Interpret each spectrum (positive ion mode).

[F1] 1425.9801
intense (25-100%): [274.9695 [C3H10NaO9P2+], 575.5038, 576.5071]
moderate (5-25%): [256.9585 [C3H8NaO8P2+], 265.2518 [C18H33O+], 275.9735]
faint (0-5%): [95.0852 [C7H11+], 176.9929 [C3H7NaO5P+], 237.2217 [C16H29O+], 577.5137]
Result: Tentatively the lipid CL 68:3 (C77H144O17P2, [M+Na]+). RT = 1493 s

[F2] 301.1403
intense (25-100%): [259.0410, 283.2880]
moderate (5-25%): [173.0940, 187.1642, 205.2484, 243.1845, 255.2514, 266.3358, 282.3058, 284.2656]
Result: Ion formula probably C16H22NaO4+. This scan alone may not settle the call. Some main peaks are unassigned, so the spectrum may be mixed. RT = 1492 s

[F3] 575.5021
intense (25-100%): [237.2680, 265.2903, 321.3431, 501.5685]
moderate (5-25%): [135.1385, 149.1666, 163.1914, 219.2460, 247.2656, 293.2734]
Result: Ion formula probably C37H67O4+. Some main peaks are unassigned, so the spectrum may be mixed. RT = 1498 s

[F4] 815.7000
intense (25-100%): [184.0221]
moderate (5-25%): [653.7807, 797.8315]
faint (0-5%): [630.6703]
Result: Composition C47H96N2O6P+; not identified further. This scan alone may not settle the call. Some main peaks are unassigned, so the spectrum may be mixed. RT = 1485 s

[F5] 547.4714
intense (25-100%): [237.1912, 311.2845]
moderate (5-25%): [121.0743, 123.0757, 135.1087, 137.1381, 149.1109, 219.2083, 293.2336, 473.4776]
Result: Composition C35H63O4+; not identified further. This scan alone may not settle the call. Some main peaks are unassigned, so the spectrum may be mixed. RT = 1481 s

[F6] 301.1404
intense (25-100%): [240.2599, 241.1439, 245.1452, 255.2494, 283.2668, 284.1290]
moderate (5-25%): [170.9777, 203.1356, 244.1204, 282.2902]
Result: Ion formula probably C16H22NaO4+. Some main peaks are unassigned, so the spectrum may be mixed. RT = 1482 s

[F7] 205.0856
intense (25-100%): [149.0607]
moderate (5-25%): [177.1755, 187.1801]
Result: Ion formula probably C12H13O3+. Possibly formed in the source. RT = 1502 s

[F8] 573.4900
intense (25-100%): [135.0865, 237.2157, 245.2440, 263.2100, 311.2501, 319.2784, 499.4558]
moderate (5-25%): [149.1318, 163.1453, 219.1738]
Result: Low-mass fragments fit 149.1318 C11H17+. RT = 1477 s

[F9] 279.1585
intense (25-100%): [149.0234 [C8H5O3+]]
moderate (5-25%): [279.1554]
Result: Ion C16H23O4+, likely [M+H]+ of C16H22O4; structure open. RT = 1486 s.
Possible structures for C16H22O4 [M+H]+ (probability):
- Dibutyl phthalate, CCCCOC(=O)c1ccccc1C(=O)OCCCC (28%)
- Diisobutyl phthalate, CC(C)COC(=O)c1ccccc1C(=O)OCC(C)C (8%)
- Octyl hydrogen phthalate, CCCCCCCCOC(=O)c1ccccc1C(=O)O (7%)
- 2-Methyl butyl propyl phthalate, CCCOC(=O)c1ccccc1C(=O)OCC(C)CC (3%)
- none of these (54%)

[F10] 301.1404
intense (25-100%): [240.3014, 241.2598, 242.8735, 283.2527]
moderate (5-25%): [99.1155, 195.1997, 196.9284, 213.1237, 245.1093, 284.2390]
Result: Ion formula probably C16H22NaO4+. This scan alone may not settle the call. Some main peaks are unassigned, so the spectrum may be mixed. RT = 1501 s

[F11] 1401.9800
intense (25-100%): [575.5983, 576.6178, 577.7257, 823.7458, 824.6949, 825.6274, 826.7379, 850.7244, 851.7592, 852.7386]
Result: Ion formula probably C77H143O17P2+. This ion alone may not settle the call. Some main peaks are unassigned, so the spectrum may be mixed. RT = 1496 s

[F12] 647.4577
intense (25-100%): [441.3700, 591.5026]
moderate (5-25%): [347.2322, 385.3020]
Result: Composition C42H64O3P+; not identified further. This scan alone may not settle the call. RT = 1484 s

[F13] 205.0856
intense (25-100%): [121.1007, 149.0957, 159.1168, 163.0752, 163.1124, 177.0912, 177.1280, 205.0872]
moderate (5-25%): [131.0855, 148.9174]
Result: Ion formula probably C12H13O3+. Possibly formed in the source. RT = 1501 s

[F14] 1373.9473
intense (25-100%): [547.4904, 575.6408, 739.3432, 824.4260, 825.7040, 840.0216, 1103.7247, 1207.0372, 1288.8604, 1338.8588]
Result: Ion formula probably C75H139O17P2+. This ion alone may not settle the call. RT = 1479 s

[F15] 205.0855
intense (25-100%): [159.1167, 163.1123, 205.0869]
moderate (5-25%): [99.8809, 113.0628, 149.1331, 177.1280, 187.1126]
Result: Ion formula probably C12H13O3+. This scan alone may not settle the call. RT = 1492 s

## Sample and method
Sample origin: Homo sapiens
Instrument: LTQ Orbitrap Velos
Study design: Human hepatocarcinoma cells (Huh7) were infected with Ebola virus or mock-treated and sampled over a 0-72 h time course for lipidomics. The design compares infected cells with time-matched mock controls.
Sample metadata: time: 72 h; material: hepatocarcinoma cell line cells; extract: chloroform/methanol lipid phase (MPLEx); treatment: Ebola virus infection; method: lipidomics LC-MS/MS positive mode, LTQ Orbitrap Velos
Dataset: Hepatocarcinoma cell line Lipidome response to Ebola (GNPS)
